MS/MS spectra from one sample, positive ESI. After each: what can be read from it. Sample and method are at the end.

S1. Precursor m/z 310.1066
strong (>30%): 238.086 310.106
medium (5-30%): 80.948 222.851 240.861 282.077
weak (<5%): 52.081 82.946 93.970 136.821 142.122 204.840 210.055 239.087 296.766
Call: The ion is C18H16NO4+. A better scan would help confirm this. Confidence 0.95. Retention time: 125 s.
Fragment ions: 310.106 C18H16NO4+ precursor | 282.077 C16H12NO4+ | 238.086 C15H12NO2+ | 210.055 C13H8NO2+
Candidates for C18H15NO4 [M+H]+, with the chance of each: 0.07 ethyl 4-(1,3-dioxo-4H-isoquinolin-2-yl)benzoate, CCOC(=O)c1ccc(N2C(=O)Cc3ccccc3C2=O)cc1 | 0.03 ethyl 2-(4-hydroxyphenyl)-4-oxoquinoline-1-carboxylate, CCOC(=O)n1c(-c2ccc(O)cc2)cc(=O)c2ccccc21 | 0.03 ethyl N-(2-oxo-3-phenylchromen-7-yl)carbamate, CCOC(=O)Nc1ccc2cc(-c3ccccc3)c(=O)oc2c1 | 0.87 not listed

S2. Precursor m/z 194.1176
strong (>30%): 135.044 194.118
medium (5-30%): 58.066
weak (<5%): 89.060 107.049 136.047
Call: Ion C11H16NO2+, likely [M]+ of C11H16NO2; structure open. Confidence 0.88. Retention time: 128 s.
Fragment ions: 194.118 C11H16NO2+ precursor | 135.044 C8H7O2+ | 107.049 C7H7O+ | 58.066 C3H8N+
Candidates for C11H16NO2 [M]+, with the chance of each: 0.57 (4-carboxyphenyl)methyl-trimethylazanium, C[N+](C)(C)Cc1ccc(C(=O)O)cc1 | 0.06 (3-carboxyphenyl)methyl-trimethylazanium, C[N+](C)(C)Cc1cccc(C(=O)O)c1 | 0.37 not listed

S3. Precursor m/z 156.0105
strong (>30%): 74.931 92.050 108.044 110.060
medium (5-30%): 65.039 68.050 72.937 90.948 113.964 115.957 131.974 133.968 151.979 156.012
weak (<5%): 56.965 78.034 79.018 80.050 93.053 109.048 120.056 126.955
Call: Ion C6H6NO2S+, likely [M+H]+ of C6H5NO2S; structure open. Confidence 0.81. Retention time: 128 s.
Fragment ions: 156.012 C6H6NO2S+ precursor | 113.964 C3NO2S+ | 108.044 C6H6NO+ | 92.050 C6H6N+ | 68.050 C4H6N+ | 65.039 C5H5+

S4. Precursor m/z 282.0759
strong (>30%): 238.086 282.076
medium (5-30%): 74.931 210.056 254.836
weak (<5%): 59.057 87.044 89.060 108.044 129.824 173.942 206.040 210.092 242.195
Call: Ion C16H12NO4+, likely [M+H]+ of C16H11NO4; structure open. A better scan would help confirm this. Confidence 0.76. Retention time: 128 s.
Fragment ions: 282.076 C16H12NO4+ precursor | 238.086 C15H12NO2+ | 210.092 C14H12NO+ | 108.044 C6H6NO+

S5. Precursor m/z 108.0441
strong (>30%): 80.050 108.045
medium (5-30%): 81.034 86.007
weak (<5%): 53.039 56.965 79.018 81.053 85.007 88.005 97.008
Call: Ion C6H6NO+, likely [M+H]+ of C6H5NO; structure open. Confidence 0.76. Retention time: 129 s.
Fragment ions: 108.045 C6H6NO+ precursor | 81.034 C5H5O+ | 80.050 C5H6N+ | 53.039 C4H5+

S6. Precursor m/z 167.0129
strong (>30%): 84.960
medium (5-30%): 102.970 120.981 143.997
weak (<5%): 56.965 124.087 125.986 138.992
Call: Reads as inorganic or metal-containing ion. Confidence 0.80. Retention time: 131 s.

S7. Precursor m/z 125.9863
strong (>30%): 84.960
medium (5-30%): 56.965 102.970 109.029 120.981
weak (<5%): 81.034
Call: Likely calcium adduct ion: CaC3H4NO2+. Confidence 0.65. Retention time: 131 s.

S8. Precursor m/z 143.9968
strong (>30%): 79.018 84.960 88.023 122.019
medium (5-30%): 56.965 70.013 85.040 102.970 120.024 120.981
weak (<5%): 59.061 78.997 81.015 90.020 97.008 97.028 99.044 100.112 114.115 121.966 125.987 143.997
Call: Unknown. Retention time: 131 s.

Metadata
MS platform: Q Exactive
Preparation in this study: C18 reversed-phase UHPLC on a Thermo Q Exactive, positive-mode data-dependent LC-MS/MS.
This injection: run type: standard; method: C18 reversed-phase UHPLC, Q Exactive, positive mode; material: standard mix
Data set: EMP 500 Metabolomics
Keywords: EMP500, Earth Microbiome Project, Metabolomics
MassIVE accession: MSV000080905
